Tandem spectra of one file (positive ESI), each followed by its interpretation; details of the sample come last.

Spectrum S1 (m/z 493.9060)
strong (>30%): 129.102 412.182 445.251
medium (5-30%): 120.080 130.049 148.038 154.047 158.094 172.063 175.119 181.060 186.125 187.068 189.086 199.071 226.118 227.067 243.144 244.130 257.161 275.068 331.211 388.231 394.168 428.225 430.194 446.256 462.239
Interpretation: Small ions: 130.049 C5H8NO3+, 120.080 C8H10N+. Observed at 2.9 min.

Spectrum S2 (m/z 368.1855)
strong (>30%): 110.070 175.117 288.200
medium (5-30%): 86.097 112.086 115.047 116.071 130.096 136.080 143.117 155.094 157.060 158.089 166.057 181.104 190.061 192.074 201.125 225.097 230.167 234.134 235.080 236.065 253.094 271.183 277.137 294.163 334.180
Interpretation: Small ions: 157.060 C6H9N2O3+, 130.096 C5H12N3O+, 116.071 C5H10NO2+, 112.086 C5H10N3+, 86.097 C5H12N+. Observed at 3.1 min.

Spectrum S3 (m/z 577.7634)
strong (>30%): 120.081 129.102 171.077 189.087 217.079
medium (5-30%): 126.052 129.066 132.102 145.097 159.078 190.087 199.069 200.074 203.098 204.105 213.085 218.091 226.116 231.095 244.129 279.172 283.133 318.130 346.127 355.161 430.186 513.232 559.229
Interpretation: Small ions: 132.102 C6H14NO2+. Observed at 3.1 min.

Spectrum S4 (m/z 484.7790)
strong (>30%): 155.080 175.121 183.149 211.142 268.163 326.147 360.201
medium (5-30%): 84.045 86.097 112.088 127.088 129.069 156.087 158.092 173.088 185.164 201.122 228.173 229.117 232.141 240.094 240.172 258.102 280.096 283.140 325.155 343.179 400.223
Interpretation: Small ions: 129.069 C10H9+, 86.097 C5H12N+. Observed at 2.9 min.

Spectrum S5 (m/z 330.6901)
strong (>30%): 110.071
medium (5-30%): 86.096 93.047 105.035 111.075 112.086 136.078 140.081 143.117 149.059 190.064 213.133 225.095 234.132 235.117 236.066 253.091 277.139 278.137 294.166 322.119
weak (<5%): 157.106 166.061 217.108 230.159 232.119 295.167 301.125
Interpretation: Small ions: 112.086 C5H10N3+, 86.096 C5H12N+. Observed at 2.9 min.

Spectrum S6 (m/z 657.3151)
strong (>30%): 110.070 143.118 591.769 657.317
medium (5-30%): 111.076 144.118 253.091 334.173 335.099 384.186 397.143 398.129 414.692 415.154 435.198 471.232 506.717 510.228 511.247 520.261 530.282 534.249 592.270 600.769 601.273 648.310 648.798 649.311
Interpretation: Small ions: 143.118 C7H15N2O+, 110.070 C5H8N3+. Observed at 3.0 min.

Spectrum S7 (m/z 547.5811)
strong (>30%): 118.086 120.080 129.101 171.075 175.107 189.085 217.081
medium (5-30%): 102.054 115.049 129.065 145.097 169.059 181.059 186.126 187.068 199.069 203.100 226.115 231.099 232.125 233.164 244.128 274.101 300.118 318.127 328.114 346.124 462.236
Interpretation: Small ions: 171.075 C7H11N2O3+, 129.065 C5H9N2O2+, 120.080 C8H10N+, 118.086 C5H12NO2+, 115.049 C4H7N2O2+, 102.054 C4H8NO2+. Observed at 3.1 min.

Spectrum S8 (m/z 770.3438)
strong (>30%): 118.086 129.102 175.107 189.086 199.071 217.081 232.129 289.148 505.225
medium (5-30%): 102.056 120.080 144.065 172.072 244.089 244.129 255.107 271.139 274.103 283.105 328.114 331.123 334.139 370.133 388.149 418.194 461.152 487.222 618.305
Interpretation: Small ions: 144.065 C6H10NO3+, 129.102 C6H13N2O+, 120.080 C8H10N+, 118.086 C5H12NO2+. Observed at 3.2 min.

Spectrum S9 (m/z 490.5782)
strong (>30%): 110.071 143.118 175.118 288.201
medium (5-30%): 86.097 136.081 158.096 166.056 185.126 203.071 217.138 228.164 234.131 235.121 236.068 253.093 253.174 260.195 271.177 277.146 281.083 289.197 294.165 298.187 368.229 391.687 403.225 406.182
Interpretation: Small ions: 158.096 C11H12N+, 143.118 C7H15N2O+, 86.097 C5H12N+. Observed at 3.2 min.

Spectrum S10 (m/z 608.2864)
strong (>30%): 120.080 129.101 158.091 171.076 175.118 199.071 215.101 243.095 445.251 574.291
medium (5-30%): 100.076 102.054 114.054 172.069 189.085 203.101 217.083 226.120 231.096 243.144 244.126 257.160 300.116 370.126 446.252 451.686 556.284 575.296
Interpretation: Small ions: 171.076 C7H11N2O3+, 120.080 C8H10N+, 114.054 C5H8NO2+, 102.054 C4H8NO2+, 100.076 C5H10NO+. Observed at 3.1 min.

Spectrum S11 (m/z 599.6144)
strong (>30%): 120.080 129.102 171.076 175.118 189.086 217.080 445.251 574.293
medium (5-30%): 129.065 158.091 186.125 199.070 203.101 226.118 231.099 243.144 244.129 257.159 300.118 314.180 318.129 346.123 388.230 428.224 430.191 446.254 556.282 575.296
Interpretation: Small ions: 171.076 C7H11N2O3+, 158.091 C6H12N3O2+, 129.102 C6H13N2O+, 129.065 C5H9N2O2+, 120.080 C8H10N+. Observed at 2.9 min.

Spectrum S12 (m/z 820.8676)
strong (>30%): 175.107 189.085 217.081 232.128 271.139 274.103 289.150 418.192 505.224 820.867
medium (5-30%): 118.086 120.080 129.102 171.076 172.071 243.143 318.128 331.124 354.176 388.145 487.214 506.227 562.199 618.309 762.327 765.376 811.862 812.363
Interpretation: Small ions: 171.076 C7H11N2O3+, 120.080 C8H10N+, 118.086 C5H12NO2+. Observed at 3.1 min.

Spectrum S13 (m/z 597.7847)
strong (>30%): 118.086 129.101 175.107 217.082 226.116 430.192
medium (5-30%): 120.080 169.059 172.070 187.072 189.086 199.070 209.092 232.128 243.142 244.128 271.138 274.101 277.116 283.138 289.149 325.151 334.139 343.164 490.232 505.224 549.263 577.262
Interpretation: Small ions: 172.070 C6H10N3O3+, 120.080 C8H10N+, 118.086 C5H12NO2+. Observed at 3.1 min.

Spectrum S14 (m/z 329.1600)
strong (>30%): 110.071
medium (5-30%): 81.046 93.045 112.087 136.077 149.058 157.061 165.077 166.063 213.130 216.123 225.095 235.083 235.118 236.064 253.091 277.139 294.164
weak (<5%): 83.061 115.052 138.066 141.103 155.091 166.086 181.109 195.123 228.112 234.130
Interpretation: Candidate ion formulas, none certain: C17H21N4O3+ (score 0.22, explains 52%). Observed at 2.9 min.

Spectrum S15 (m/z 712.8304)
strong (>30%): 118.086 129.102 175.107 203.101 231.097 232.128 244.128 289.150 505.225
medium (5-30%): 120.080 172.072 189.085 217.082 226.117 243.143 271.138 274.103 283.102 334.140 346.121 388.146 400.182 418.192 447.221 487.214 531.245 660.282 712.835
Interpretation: Small ions: 120.080 C8H10N+, 118.086 C5H12NO2+. Observed at 3.1 min.

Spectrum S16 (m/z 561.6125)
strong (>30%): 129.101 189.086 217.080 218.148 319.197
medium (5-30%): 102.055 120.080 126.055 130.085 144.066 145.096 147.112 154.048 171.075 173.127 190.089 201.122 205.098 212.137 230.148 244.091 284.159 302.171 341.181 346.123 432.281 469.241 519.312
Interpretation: Small ions: 171.075 C7H11N2O3+, 147.112 C6H15N2O2+, 145.096 C6H13N2O2+, 144.066 C6H10NO3+, 126.055 C6H8NO2+, 120.080 C8H10N+, 102.055 C4H8NO2+. Observed at 2.9 min.

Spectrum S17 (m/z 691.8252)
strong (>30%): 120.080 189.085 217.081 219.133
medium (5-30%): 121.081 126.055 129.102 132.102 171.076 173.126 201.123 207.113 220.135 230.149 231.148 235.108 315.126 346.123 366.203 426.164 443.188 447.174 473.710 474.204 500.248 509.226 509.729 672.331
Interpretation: Small ions: 171.076 C7H11N2O3+, 132.102 C6H14NO2+, 126.055 C6H8NO2+, 120.080 C8H10N+. Observed at 3.2 min.

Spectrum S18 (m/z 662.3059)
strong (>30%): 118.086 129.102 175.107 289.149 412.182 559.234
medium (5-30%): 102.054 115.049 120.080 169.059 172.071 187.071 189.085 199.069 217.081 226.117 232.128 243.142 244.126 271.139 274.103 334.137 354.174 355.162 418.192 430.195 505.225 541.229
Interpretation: Small ions: 120.080 C8H10N+, 118.086 C5H12NO2+, 115.049 C4H7N2O2+, 102.054 C4H8NO2+. Observed at 3.1 min.

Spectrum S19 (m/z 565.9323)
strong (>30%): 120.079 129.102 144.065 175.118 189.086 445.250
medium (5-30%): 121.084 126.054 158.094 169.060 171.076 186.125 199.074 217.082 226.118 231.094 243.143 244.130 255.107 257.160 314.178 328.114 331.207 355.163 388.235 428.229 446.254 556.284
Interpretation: Small ions: 144.065 C6H10NO3+. Observed at 3.0 min.

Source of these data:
Species: Mus musculus
MS platform: impact
Extract: methanol-water (1:1)
Health: colorectal cancer
Method: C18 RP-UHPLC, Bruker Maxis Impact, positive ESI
Material: caecum tissue
Dataset: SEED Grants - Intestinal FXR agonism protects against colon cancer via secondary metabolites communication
